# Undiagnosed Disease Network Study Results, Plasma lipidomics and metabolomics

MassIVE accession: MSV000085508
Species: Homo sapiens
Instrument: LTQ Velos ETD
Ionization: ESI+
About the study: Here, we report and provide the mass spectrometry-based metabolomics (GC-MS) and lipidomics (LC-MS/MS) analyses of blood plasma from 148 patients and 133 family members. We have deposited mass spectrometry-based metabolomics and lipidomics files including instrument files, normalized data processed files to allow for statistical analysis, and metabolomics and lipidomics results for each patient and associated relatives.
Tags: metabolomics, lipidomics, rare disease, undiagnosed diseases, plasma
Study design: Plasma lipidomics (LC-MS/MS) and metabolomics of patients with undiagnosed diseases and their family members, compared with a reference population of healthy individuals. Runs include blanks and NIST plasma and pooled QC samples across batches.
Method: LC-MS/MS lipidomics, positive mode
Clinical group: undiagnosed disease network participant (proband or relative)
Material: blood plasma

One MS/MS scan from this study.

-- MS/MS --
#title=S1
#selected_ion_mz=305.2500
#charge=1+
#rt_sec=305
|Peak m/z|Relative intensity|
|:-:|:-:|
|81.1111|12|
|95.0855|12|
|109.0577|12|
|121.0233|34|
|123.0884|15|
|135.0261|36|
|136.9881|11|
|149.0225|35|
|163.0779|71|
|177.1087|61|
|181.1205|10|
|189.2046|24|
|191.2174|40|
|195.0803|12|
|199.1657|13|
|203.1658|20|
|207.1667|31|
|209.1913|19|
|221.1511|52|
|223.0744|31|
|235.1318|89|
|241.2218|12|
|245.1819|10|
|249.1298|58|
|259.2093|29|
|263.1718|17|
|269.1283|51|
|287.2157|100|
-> Neutral losses: C2H6O to 259.2093. By mass alone: 95.0855 C7H11+. No confident formula. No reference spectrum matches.
